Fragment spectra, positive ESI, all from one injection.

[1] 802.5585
- 10-40%: 92.1022 125.0841 338.0653 [C11H17NO9P+] 422.2912 [C24H40NO5+] 565.7031 566.6744
- above 40% of base peak: 184.0735 [C5H15NO4P+]
-> Tentative composition C43H81NO10P+. (p = 0.68). Observed at 2.3 min. Energy setting: 30.

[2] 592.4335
- below 10%: 59.0611 104.8886 223.9832 272.2905 369.6507 424.8103
- above 40% of base peak: 184.0732 [C5H15NO4P+]
-> Likely the lipid PC O-23:1 (C31H62NO7P, [M+H]+). (p = 0.82). Observed at 2.3 min. Energy setting: 30.

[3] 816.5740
- below 10%: 86.0970 [C5H12N+]
- above 40% of base peak: 184.0732 [C5H15NO4P+]
-> Tentative composition C44H83NO10P+. Likely class: Glycerophospholipids. (p = 0.81). Observed at 2.3 min. Energy setting: 30.

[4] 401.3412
- below 10%: 69.0707 [C5H9+] 83.0862 [C6H11+] 97.1017 [C7H13+] 107.0859 [C8H11+] 109.1014 [C8H13+] 121.1014 [C9H13+] 123.1169 [C9H15+] 133.1012 [C10H13+] 135.1170 [C10H15+] 145.1010 [C11H13+] 147.1168 [C11H15+] 157.1010 [C12H13+] 159.1167 [C12H15+] 163.1113 [C11H15O+] 173.1324 [C13H17+] 175.1117 [C12H15O+] 253.1945 365.3202
- 10-40%: 81.0705 [C6H9+] 95.0860 [C7H11+] 383.3304
- above 40% of base peak: 401.3409 [precursor]
-> Composition C27H45O2+; not identified further. Likely class: Steroids and steroid derivatives. (p = 1.00). Observed at 2.3 min. Energy setting: 30.

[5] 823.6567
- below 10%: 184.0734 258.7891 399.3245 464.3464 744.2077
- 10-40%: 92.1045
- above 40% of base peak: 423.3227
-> Tentative composition C54H88NaO4+. Observed at 2.3 min. Energy setting: 30.

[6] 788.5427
- below 10%: 86.0971 [C5H12N+]
- above 40% of base peak: 184.0733 [C5H15NO4P+]
-> Likely the lipid PS 36:2 (C42H78NO10P, [M+H]+). (p = 0.84). Observed at 2.4 min. Energy setting: 30.

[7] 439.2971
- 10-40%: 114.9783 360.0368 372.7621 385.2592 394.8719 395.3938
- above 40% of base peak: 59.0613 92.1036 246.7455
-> Composition C27H44KO2+; not identified further. This ion alone may not settle the call. Some main peaks are unassigned, so the spectrum may be mixed. Observed at 2.4 min. Energy setting: 30.

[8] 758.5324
- below 10%: 86.0969 [C5H12N+] 391.2651 [C27H35O2+] 563.8293 652.8718
- above 40% of base peak: 184.0733 [C5H15NO4P+]
-> Tentative composition C41H77NO9P+. Observed at 2.4 min. Energy setting: 30.

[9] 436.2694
- below 10%: 59.0611 117.0550 [C5H9O3+] 167.0345 [C8H7O4+] 212.7678 217.2083 251.1639 323.9518
- 10-40%: 71.0863 [C5H11+] 135.0802 [C9H11O+]
- above 40% of base peak: 149.0230 [C8H5O3+] 209.1171 [C12H17O3+]
-> [M+NH4]+ of C24H34O6, probably CC(C)OCC(O)COc1ccc(C(C)(C)c2ccc(OCC(O)CO)cc2)cc1. Likely class: Benzene and substituted derivatives. (p = 0.75) The spectrum may be mixed. Observed at 2.4 min. Energy setting: 30.
Ranked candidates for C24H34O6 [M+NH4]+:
0.75 CC(C)OCC(O)COc1ccc(C(C)(C)c2ccc(OCC(O)CO)cc2)cc1
0.25 other

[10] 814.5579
- below 10%: 86.0973 [C5H12N+] 92.1024 420.2813 472.2693 [C20H43NO9P+] 791.4802
- above 40% of base peak: 184.0732 [C5H15NO4P+]
-> Tentative composition C44H81NO10P+. Likely class: Glycerophospholipids. (p = 0.82). Observed at 2.4 min. Energy setting: 30.
Ranked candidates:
0.20 p-isopgf2-pc, CCCCCCCCCCCCCCCC(=O)OCC(COP(=O)([O-])OCC[N+](C)(C)C)OC(=O)CCCC=CCC1C(O)CC(O)C1C=CC(O)CCCCC as [M+H-H2O]+
0.04 CCCCCCCCCCCCCCC=COCC(COP(=O)([O-])OCC[N+](C)(C)C)OC(=O)CCCC=CCC1C(O)CC(=O)C1C=CC(O)CCCCC as [M+H]+
0.04 CCC=CCC(O)C=CC1C2CC(OO2)C1CC=CCCCC(=O)OC(COCCCCCCCCCCCCCCCC)COP(=O)([O-])OCC[N+](C)(C)C as [M+H]+
0.72 other

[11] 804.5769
- below 10%: 86.0969 [C5H12N+] 271.2691 413.2649
- 10-40%: 414.2696
- above 40% of base peak: 184.0731 [C5H15NO4P+]
-> Tentative composition C43H83NO10P+. (p = 0.63). Observed at 2.5 min. Energy setting: 30.

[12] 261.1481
- 10-40%: 57.0708 [C4H9+] 71.0863 [C5H11+ loss of C11H10O3]
- above 40% of base peak: 149.0233 [C8H5O3+ loss of C8H16]
-> [M+H-H2O]+ of C16H22O4; best candidate, uncertain: MEHP, CCCCC(CC)COC(=O)c1ccccc1C(=O)O. Likely class: Benzene and substituted derivatives. (p = 0.65). Observed at 2.5 min. Energy setting: 30.
Ranked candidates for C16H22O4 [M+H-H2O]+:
0.65 MEHP, CCCCC(CC)COC(=O)c1ccccc1C(=O)O
0.09 Octyl hydrogen phthalate, CCCCCCCCOC(=O)c1ccccc1C(=O)O
0.26 other

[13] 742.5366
- below 10%: 59.9030 63.0441 [C2H7O2+] 74.0278 132.8732 136.8686 136.9434 148.8950 166.8886 179.0042 211.2105 242.2762 260.1062 [C11H19NO4P+] 262.8084 274.3273 329.8080 397.9776 462.7152
- 10-40%: 86.0973 [C5H12N+] 92.1036
- above 40% of base peak: 184.0733 [C5H15NO4P+]
-> Tentative composition C41H77NO8P+. (p = 0.51). Observed at 2.5 min. Energy setting: 30.

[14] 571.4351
- below 10%: 66.0334 81.0707 [C6H9+] 193.8203
- 10-40%: 59.0612
- above 40% of base peak: 383.3311 [C27H43O+ loss of C9H16O4]
-> Tentative composition C36H59O5+. (p = 0.60). Observed at 2.5 min. Energy setting: 30.
Ranked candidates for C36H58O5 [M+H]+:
0.46 CC(C)CCCC(C)C1CCC2C3C(=O)C=C4CC(OC(=O)CCCCCCCC(=O)O)CCC4(C)C3CCC12C
0.54 other

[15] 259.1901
- below 10%: 55.0552 [C4H7+] 83.0498 [C5H7O+ loss of C9H20O3] 175.9845 177.8741 250.2919
- 10-40%: 57.0708 [C4H9+] 71.0863 [C5H11+ loss of C9H16O4] 92.1028 147.0652 [C6H11O4+ loss of C8H16] 203.1061
- above 40% of base peak: 101.0602 [C5H9O2+ loss of C9H18O2] 111.0444 [C6H7O2+ loss of C8H20O2] 129.0546 [C6H9O3+ loss of C8H18O]
-> [M+H]+ of C14H26O4; probably Mono(2-ethylhexyl) adipate, CCCCC(CC)COC(=O)CCCCC(=O)O or a near isomer. Likely class: Fatty Acyls. (p = 0.82). Observed at 2.5 min. Energy setting: 30.
Ranked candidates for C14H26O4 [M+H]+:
0.40 Mono(2-ethylhexyl) adipate, CCCCC(CC)COC(=O)CCCCC(=O)O
0.04 Diisobutyl adipate, CC(C)COC(=O)CCCCC(=O)OCC(C)C
0.56 other

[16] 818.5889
- below 10%: 86.0970 [C5H12N+]
- above 40% of base peak: 184.0732 [C5H15NO4P+]
-> Tentatively the lipid PC 36:2;O2 (C44H84NO10P, [M+H]+). (p = 0.67). Observed at 2.5 min. Energy setting: 30.

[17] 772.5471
- below 10%: 86.0970 [C5H12N+]
- above 40% of base peak: 184.0732 [C5H15NO4P+]
-> Likely the lipid PC 34:3;O (C42H78NO9P, [M+H]+). (p = 0.87). Observed at 2.5 min. Energy setting: 30.

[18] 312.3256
- below 10%: 57.0706 [C4H9+] 60.0452 [C2H6NO+] 71.0863 [C5H11+] 92.1020 93.0765 102.8714 104.1401 167.0340 195.2378
- above 40% of base peak: 312.3258 [precursor]
-> Tentatively N-octadecylacetamide, CCCCCCCCCCCCCCCCCCNC(C)=O or a related isomer (C20H41NO, [M+H]+). A better scan would help confirm this. (p = 0.63). Observed at 2.5 min. Energy setting: 30.
Ranked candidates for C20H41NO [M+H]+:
0.63 N-octadecylacetamide, CCCCCCCCCCCCCCCCCCNC(C)=O
0.37 other

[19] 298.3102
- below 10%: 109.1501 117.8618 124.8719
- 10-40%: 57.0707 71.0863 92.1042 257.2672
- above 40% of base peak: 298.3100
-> Composition C19H40NO+; not identified further. A better scan would help confirm this. Observed at 2.5 min. Energy setting: 30.

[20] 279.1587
- below 10%: 57.0708 [C4H9+] 71.0863 [C5H11+] 98.9758
- above 40% of base peak: 149.0233 [C8H5O3+ loss of C8H18O]
-> [M+H]+ of C16H22O4; best candidate, uncertain: MEHP, CCCCC(CC)COC(=O)c1ccccc1C(=O)O. Likely class: Benzene and substituted derivatives. (p = 0.55). Observed at 2.5 min. Energy setting: 30.
Ranked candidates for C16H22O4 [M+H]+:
0.55 MEHP, CCCCC(CC)COC(=O)c1ccccc1C(=O)O
0.08 Dibutyl phthalate, CCCCOC(=O)c1ccccc1C(=O)OCCCC
0.06 Octyl hydrogen phthalate, CCCCCCCCOC(=O)c1ccccc1C(=O)O
0.04 Diisobutyl phthalate, CC(C)COC(=O)c1ccccc1C(=O)OCC(C)C
0.27 other

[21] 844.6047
- below 10%: 86.0970 [C5H12N+] 92.1008 92.1056 142.0050 150.1877 251.3047 320.9102 388.0192
- above 40% of base peak: 184.0731 [C5H15NO4P+]
-> Tentatively the lipid PC 38:3;O2 (C46H86NO10P, [M+H]+). A better scan would help confirm this. (p = 0.69). Observed at 2.5 min. Energy setting: 30.

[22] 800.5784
- below 10%: 86.0969 [C5H12N+]
- above 40% of base peak: 184.0732 [C5H15NO4P+]
-> Tentative composition C44H83NO9P+. Likely class: Glycerophospholipids. (p = 0.88). Observed at 2.5 min. Energy setting: 30.

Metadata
Organism or sample type: Homo sapiens
MS platform: Thermo Q Exactive Orbitrap
Run details: extract: MeOH:MeCN:H2O (5:3:2); material: cultured CD34+-derived reticulocytes; method: lipidomics, positive mode
Data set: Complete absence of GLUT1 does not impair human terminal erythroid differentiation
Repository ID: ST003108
